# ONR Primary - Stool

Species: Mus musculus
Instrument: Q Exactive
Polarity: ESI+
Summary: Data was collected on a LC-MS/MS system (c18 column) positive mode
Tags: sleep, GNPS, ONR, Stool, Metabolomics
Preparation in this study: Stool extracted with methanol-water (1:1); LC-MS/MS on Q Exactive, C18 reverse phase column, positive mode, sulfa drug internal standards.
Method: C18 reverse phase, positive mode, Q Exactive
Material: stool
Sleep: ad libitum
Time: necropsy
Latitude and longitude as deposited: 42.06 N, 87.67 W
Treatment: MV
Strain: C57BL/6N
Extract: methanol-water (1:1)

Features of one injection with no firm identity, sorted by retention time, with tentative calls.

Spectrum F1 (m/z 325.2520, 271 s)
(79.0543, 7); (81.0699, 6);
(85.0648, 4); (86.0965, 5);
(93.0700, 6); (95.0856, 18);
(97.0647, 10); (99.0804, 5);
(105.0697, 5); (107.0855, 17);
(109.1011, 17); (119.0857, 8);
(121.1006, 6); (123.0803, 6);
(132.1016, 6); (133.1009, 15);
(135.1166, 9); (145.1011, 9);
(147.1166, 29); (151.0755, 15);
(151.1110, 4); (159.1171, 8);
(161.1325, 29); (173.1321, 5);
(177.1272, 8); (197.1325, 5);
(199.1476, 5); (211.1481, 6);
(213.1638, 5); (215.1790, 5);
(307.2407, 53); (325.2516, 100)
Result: Losses from the precursor: H2O to 307.2407. By mass alone: 173.1321 C13H17+, 161.1325 C12H17+, 159.1171 C12H15+, 147.1166 C11H15+, 145.1011 C11H13+, 135.1166 C10H15+, 133.1009 C10H13+, 123.0803 C8H11O+, 121.1006 C9H13+, 119.0857 C9H11+, 109.1011 C8H13+, 107.0855 C8H11+, 105.0697 C8H9+, 99.0804 C6H11O+, 97.0647 C6H9O+, 95.0856 C7H11+, 93.0700 C7H9+, 86.0965 C5H12N+, 85.0648 C5H9O+, 81.0699 C6H9+, 79.0543 C6H7+. Formula: undetermined. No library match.

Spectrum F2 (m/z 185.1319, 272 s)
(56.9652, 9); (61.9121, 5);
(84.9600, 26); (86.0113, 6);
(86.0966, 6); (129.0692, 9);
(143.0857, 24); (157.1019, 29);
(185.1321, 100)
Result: Losses from the precursor: C2H4 to 157.1019, C3H6 to 143.0857, C4H8 to 129.0692. By mass alone: 143.0857 C11H11+, 129.0692 C10H9+. Formula: undetermined. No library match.

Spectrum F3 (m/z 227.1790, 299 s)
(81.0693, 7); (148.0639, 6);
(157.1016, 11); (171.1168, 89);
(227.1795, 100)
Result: Best ion formula, uncertain: C17H23+. (p = 0.80).
Peaks:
81.0693: C6H9+
157.1016: C12H13+
171.1168: C13H15+
227.1795: C17H23+ (precursor)
